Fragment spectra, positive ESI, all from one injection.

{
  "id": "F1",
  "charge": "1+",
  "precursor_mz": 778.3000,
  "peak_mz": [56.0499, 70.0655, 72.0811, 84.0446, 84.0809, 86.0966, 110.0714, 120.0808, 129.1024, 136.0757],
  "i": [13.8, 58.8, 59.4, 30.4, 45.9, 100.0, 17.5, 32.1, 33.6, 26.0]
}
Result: Small ions: 136.0757 C8H10NO+, 129.1024 C6H13N2O+, 120.0808 C8H10N+, 110.0714 C5H8N3+, 86.0966 C5H12N+, 84.0809 C5H10N+, 84.0446 C4H6NO+, 72.0811 C4H10N+, 70.0655 C4H8N+, 56.0499 C3H6N+. RT = 4.7 min

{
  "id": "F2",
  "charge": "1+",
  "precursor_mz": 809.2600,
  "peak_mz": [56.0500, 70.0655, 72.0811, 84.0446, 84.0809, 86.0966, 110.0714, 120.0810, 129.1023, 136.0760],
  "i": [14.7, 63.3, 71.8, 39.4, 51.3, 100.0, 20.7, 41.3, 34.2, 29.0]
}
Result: Small ions: 136.0760 C8H10NO+, 129.1023 C6H13N2O+, 120.0810 C8H10N+, 110.0714 C5H8N3+, 86.0966 C5H12N+, 84.0809 C5H10N+, 84.0446 C4H6NO+, 72.0811 C4H10N+, 70.0655 C4H8N+, 56.0500 C3H6N+. RT = 4.8 min

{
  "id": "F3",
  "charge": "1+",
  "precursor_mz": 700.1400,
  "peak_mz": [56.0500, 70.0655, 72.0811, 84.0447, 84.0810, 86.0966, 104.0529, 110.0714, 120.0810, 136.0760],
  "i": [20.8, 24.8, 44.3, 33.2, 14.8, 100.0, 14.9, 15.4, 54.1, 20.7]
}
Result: Small ions: 136.0760 C8H10NO+, 120.0810 C8H10N+, 110.0714 C5H8N3+, 86.0966 C5H12N+, 84.0810 C5H10N+, 84.0447 C4H6NO+, 72.0811 C4H10N+, 70.0655 C4H8N+, 56.0500 C3H6N+. RT = 5.1 min

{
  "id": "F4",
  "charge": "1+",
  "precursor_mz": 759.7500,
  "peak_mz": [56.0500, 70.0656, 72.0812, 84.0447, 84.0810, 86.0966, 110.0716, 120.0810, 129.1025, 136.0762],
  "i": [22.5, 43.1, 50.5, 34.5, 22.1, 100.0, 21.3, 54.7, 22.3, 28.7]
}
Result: Small ions: 136.0762 C8H10NO+, 129.1025 C6H13N2O+, 120.0810 C8H10N+, 110.0716 C5H8N3+, 86.0966 C5H12N+, 84.0810 C5H10N+, 84.0447 C4H6NO+, 72.0812 C4H10N+, 70.0656 C4H8N+, 56.0500 C3H6N+. Ranked ion formulas (unconfirmed): C53H95N2+ (score 0.27, explains 53%). RT = 5.2 min

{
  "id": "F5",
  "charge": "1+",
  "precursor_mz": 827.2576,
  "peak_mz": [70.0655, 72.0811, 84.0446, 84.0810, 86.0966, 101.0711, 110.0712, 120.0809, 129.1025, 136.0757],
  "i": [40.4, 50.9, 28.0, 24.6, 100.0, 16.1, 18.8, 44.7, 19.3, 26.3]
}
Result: Small ions: 136.0757 C8H10NO+, 129.1025 C6H13N2O+, 120.0809 C8H10N+, 110.0712 C5H8N3+, 101.0711 C4H9N2O+, 86.0966 C5H12N+, 84.0810 C5H10N+, 84.0446 C4H6NO+, 72.0811 C4H10N+, 70.0655 C4H8N+. RT = 5.3 min

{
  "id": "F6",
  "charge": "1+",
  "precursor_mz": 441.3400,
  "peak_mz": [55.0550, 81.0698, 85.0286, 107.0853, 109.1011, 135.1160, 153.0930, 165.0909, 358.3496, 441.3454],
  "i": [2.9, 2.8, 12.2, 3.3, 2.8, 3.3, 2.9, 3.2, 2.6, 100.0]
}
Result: Ion formula probably C25H46NO5+. The selected precursor is its M+1 isotope peak. Estimated probability 0.77. RT = 5.4 min

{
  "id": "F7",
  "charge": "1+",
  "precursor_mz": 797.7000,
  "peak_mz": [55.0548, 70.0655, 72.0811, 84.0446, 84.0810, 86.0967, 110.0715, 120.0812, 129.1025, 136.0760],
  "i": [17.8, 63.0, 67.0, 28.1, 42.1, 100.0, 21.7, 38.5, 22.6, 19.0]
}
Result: Small ions: 136.0760 C8H10NO+, 129.1025 C6H13N2O+, 120.0812 C8H10N+, 110.0715 C5H8N3+, 86.0967 C5H12N+, 84.0810 C5H10N+, 84.0446 C4H6NO+, 72.0811 C4H10N+, 70.0655 C4H8N+, 55.0548 C4H7+. RT = 5.5 min

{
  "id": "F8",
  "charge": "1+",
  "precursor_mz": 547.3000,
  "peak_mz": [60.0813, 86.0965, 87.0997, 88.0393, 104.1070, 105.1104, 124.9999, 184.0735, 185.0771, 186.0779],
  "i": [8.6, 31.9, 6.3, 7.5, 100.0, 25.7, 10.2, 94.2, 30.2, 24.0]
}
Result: Small ions: 104.1070 C5H14NO+, 88.0393 C3H6NO2+, 86.0965 C5H12N+, 60.0813 C3H10N+. RT = 6.0 min

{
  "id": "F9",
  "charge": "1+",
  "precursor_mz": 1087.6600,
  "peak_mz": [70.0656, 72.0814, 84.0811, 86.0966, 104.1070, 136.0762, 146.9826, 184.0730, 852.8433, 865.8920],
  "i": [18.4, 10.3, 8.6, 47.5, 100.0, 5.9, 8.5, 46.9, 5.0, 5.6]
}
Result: Small ions: 136.0762 C8H10NO+, 104.1070 C5H14NO+, 86.0966 C5H12N+, 84.0811 C5H10N+, 72.0814 C4H10N+, 70.0656 C4H8N+. RT = 6.1 min

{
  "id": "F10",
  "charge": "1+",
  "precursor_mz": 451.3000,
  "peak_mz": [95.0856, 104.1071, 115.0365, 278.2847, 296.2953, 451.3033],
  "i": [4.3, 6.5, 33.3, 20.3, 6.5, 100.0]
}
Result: Small ions: 104.1071 C5H14NO+, 95.0856 C7H11+. RT = 6.2 min

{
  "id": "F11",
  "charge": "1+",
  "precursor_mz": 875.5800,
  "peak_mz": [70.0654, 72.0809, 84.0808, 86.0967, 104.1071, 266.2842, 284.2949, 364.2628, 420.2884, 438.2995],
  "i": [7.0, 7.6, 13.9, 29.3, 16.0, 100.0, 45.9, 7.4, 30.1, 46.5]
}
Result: Small ions: 104.1071 C5H14NO+, 86.0967 C5H12N+, 84.0808 C5H10N+, 72.0809 C4H10N+, 70.0654 C4H8N+. RT = 6.3 min

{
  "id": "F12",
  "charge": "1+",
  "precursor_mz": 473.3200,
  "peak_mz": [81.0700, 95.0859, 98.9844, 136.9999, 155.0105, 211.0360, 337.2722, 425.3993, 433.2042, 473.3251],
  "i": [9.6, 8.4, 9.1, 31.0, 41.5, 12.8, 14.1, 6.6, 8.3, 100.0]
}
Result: Small ions: 95.0859 C7H11+, 81.0700 C6H9+. RT = 6.5 min

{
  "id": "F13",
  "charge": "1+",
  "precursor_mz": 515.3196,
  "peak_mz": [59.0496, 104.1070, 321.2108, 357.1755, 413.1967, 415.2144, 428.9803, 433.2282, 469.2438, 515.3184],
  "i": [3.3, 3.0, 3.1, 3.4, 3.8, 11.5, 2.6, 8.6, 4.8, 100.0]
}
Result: Small ions: 104.1070 C5H14NO+, 59.0496 C3H7O+. RT = 6.7 min

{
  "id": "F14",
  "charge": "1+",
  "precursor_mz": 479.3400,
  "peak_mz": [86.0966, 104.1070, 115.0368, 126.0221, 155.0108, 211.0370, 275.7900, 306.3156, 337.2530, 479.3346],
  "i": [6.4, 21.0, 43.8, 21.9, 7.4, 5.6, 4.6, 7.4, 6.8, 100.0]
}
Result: Small ions: 104.1070 C5H14NO+, 86.0966 C5H12N+. RT = 6.8 min

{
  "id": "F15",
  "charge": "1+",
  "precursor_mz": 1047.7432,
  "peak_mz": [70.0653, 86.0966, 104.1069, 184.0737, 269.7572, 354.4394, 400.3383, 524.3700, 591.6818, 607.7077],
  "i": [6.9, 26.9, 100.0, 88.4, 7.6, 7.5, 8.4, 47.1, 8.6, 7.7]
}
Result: Small ions: 104.1069 C5H14NO+, 86.0966 C5H12N+, 70.0653 C4H8N+. RT = 6.9 min

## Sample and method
Source: Mus musculus
Mass spectrometer: Q Exactive
Material: caecum
Method: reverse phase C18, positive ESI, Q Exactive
Extract: methanol-water (1:1)
Data set: ABX 3D Mouse Plates 1-16
Tags: 3DMouse
